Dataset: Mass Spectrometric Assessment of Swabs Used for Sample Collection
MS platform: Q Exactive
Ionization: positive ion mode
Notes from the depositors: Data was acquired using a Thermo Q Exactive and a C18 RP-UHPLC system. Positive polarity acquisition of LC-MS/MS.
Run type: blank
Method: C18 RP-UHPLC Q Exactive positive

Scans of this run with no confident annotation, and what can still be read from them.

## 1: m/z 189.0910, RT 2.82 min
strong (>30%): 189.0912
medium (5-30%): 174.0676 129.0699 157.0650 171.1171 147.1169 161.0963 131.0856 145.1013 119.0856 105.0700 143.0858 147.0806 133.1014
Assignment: Composition C12H13O2+; not identified further. A better scan would help confirm this. Estimated probability 0.98.
Peaks: m/z 189.0912 C12H13O2+ (precursor); m/z 174.0676 C11H10O2+•; m/z 161.0963 C11H13O+ (loss of CO); m/z 157.0650 C11H9O+ (loss of CH4O); m/z 147.0806 C10H11O+ (loss of C2H2O); m/z 145.1013 C11H13+ (loss of CO2); m/z 143.0858 C11H11+ (loss of CH2O2); m/z 133.1014 C10H13+ (loss of C2O2); m/z 131.0856 C10H11+ (loss of C2H2O2); m/z 129.0699 C10H9+ (loss of C2H4O2); m/z 119.0856 C9H11+ (loss of C3H2O2); m/z 105.0700 C8H9+ (loss of C4H4O2)

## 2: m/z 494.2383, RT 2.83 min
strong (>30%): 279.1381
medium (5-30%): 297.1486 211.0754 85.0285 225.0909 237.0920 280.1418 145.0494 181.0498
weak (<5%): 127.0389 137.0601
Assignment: C25H36NO9+; most likely C25H32O9 as [M+NH4]+. No structure assigned. Some main peaks are unassigned, so the spectrum may be mixed.

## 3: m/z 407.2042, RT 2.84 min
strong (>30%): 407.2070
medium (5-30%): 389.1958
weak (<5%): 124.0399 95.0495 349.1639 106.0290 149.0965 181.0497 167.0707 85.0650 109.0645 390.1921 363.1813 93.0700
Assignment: By mass alone: 167.0707 C9H11O3+, 149.0965 C10H13O+, 124.0399 C6H6NO2+, 95.0495 C6H7O+, 93.0700 C7H9+, 85.0650 C5H9O+.

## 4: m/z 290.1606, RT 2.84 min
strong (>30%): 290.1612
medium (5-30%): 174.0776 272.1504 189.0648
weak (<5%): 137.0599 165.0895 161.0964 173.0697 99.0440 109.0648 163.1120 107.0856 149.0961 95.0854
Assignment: Tentative formulas, best first: C14H20N5O2+ (score 0.75, explains 91%). The first would be C14H19N5O2 as [M+H]+. If C14H20N5O2+: fragments: 272.1504 C14H18N5O+, 174.0776 C8H8N5+, 163.1120 C11H15O+, 161.0964 C11H13O+, 149.0961 C10H13O+, 137.0599 C8H9O2+, 109.0648 C7H9O+, 107.0856 C8H11+, 99.0440 C5H7O2+, 95.0854 C7H11+. Losses from the precursor: H2O to 272.1504.

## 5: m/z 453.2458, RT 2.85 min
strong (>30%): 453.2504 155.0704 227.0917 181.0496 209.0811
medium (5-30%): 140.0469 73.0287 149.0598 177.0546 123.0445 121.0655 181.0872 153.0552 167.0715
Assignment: By mass alone: 155.0704 C8H11O3+, 153.0552 C8H9O3+, 123.0445 C7H7O2+, 121.0655 C8H9O+, 73.0287 C3H5O2+.

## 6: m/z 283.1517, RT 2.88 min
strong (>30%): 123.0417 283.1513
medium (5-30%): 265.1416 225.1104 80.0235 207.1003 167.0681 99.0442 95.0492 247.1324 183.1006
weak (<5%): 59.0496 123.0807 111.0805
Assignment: Tentative formulas, best first: C13H24NaO5+ (score 0.17, explains 87%). Losses from the precursor: H2O to 265.1416. By mass alone: 99.0442 C5H7O2+.

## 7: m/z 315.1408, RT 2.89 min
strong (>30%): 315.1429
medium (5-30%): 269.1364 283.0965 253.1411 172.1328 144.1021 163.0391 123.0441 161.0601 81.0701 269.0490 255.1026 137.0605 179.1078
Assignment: Losses from the precursor: CH2O2 to 269.1364. By mass alone: 137.0605 C8H9O2+, 123.0441 C7H7O2+, 81.0701 C6H9+.

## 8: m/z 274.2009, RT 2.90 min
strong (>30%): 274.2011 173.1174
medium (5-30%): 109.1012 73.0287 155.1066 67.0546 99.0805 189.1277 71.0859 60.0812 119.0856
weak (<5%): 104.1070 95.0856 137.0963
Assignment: Composition C14H28NO4+; not identified further. A better scan would help confirm this. Estimated probability 0.92.
Peaks: m/z 274.2011 C14H28NO4+ (precursor); m/z 189.1277 C13H17O+ (loss of CH11NO3); m/z 173.1174 C9H17O3+; m/z 155.1066 C9H15O2+; m/z 137.0963 C9H13O+; m/z 119.0856 C9H11+; m/z 109.1012 C8H13+; m/z 104.1070 C5H14NO+; m/z 99.0805 C6H11O+; m/z 95.0856 C7H11+; m/z 73.0287 C3H5O2+; m/z 71.0859 C5H11+; m/z 67.0546 C5H7+; m/z 60.0812 C3H10N+
